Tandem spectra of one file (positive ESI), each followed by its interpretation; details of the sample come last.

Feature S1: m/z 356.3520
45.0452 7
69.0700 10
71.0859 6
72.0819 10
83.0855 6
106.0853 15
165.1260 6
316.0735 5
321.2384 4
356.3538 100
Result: Best ion formula, uncertain: C22H46NO2+. tR 2221 s.
Structure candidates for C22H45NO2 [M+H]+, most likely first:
9% n-oleyldiethanolamine, CCCCCCCCC=CCCCCCCCCN(CCO)CCO
91% something else
Assigned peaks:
m/z 69.0700 C5H9+
m/z 71.0859 C5H11+
m/z 72.0819 C4H10N+
m/z 83.0855 C6H11+
m/z 106.0853 C4H12NO2+
m/z 165.1260 C11H17O+
m/z 356.3538 precursor

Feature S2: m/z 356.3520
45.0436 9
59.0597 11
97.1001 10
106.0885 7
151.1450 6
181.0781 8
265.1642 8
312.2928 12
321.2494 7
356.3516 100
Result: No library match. No confident formula. Fragments with one fitting formula: 97.1001 C7H13+, 59.0597 C2H7N2+. tR 2168 s.

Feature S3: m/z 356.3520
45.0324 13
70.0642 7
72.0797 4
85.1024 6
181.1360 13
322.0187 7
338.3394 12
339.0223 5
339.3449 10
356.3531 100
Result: Composition C22H46NO2+; not identified further. tR 1975 s.

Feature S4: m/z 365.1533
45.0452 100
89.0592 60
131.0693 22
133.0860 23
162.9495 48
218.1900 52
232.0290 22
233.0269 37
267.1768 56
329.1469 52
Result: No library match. No confident formula. Neutral losses: H3PO4 to 267.1768. Fragments with one fitting formula: 89.0592 C4H9O2+. tR 1587 s.

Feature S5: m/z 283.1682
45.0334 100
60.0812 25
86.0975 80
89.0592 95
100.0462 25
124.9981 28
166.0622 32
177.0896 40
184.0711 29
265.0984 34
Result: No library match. No confident formula. Fragments with one fitting formula: 89.0592 C4H9O2+, 86.0975 C5H12N+, 60.0812 C3H10N+, 45.0334 C2H5O+. tR 2123 s.

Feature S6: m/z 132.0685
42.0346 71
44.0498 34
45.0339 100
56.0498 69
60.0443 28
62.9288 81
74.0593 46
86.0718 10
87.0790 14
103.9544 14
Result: Ion C5H10NO3+, likely [M+H]+ of C5H9NO3; structure open. tR 2448 s.
Assigned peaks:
m/z 42.0346 C2H4N+ (loss of C3H6O3)
m/z 44.0498 C2H6N+ (loss of C3H4O3)
m/z 45.0339 C2H5O+ (loss of C3H5NO2)
m/z 56.0498 C3H6N+ (loss of C2H4O3)
m/z 60.0443 C2H6NO+ (loss of C3H4O2)
m/z 74.0593 C3H8NO+ (loss of C2H2O2)

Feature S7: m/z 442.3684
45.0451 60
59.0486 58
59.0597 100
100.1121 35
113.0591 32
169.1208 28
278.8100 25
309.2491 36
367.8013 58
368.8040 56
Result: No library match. No confident formula. Fragments with one fitting formula: 100.1121 C6H14N+, 59.0597 C2H7N2+, 59.0486 C3H7O+. tR 1739 s.

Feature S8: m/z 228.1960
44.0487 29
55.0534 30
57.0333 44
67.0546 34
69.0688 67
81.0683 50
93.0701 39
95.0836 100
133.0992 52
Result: Ion C13H26NO2+, likely [M+H]+ of C13H25NO2; structure open. tR 1948 s.
Structure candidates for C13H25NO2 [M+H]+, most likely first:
28% 13-aminotridec-8-enoic acid, NCCCCC=CCCCCCCC(=O)O
6% CC1CCCC(CCCCCCC(=O)O)N1 (in silico)
66% something else
Assigned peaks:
m/z 44.0487 C2H6N+
m/z 55.0534 C4H7+
m/z 57.0333 C3H5O+
m/z 67.0546 C5H7+
m/z 69.0688 C5H9+
m/z 93.0701 C7H9+

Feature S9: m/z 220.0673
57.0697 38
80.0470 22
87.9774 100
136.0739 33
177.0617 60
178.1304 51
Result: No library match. No confident formula. Neutral losses: HNCO to 177.0617. Fragments with one fitting formula: 57.0697 C4H9+. tR 2228 s.

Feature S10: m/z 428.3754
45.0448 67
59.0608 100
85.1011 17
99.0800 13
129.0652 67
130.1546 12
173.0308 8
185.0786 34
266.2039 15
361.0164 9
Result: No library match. No confident formula. Fragments with one fitting formula: 129.0652 C5H9N2O2+, 85.1011 C6H13+, 59.0608 C2H7N2+. tR 1799 s.

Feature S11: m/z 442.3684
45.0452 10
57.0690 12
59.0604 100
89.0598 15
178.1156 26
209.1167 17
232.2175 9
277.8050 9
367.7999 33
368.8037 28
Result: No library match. No confident formula. Fragments with one fitting formula: 89.0598 C4H9O2+, 59.0604 C2H7N2+, 57.0690 C4H9+. tR 1760 s.

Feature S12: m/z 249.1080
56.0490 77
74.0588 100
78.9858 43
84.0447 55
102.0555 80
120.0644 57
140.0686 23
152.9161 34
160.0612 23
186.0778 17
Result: [M+H]+ of C9H16N2O6, probably gamma-glutamylthreonine, CC(O)C(NC(=O)CCC(N)C(=O)O)C(=O)O. Class: Carboxylic acids and derivatives. tR 2791 s.
Structure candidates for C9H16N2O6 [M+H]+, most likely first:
75% gamma-glutamylthreonine, CC(O)C(NC(=O)CCC(N)C(=O)O)C(=O)O
25% something else
Assigned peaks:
m/z 56.0490 C3H6N+
m/z 74.0588 C3H8NO+
m/z 84.0447 C4H6NO+
m/z 102.0555 C4H8NO2+ (piece *CCC(N)C(=O)O)
m/z 120.0644 C4H10NO3+ (piece *NC(C(=O)O)C(C)O)
m/z 160.0612 C6H10NO4+ (piece *CC(=O)NC(C(=O)O)C(C)O)

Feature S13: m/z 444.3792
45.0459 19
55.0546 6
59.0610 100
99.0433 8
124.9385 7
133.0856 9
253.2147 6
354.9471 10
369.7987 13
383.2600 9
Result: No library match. Candidate ion formulas, none certain: C24H50N3O4+ (61% of fragment height). Fragments with one fitting formula: 59.0610 C2H7N2+, 55.0546 C4H7+. tR 2591 s.

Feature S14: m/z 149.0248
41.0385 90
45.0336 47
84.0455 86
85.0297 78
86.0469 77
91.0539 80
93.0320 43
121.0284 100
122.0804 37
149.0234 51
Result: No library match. No confident formula. Fragments with one fitting formula: 45.0336 C2H5O+, 41.0385 C3H5+. tR 1991 s.

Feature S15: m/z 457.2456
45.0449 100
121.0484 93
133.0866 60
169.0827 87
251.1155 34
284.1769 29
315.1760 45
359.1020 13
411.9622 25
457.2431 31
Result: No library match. Candidate ion formulas, none certain: C24H33N4O5+ (82% of fragment height). tR 2799 s.

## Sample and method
Sample origin: Homo sapiens
MS platform: 6545 Q-TOF LC/MS
Dose: 10 uL injection
Data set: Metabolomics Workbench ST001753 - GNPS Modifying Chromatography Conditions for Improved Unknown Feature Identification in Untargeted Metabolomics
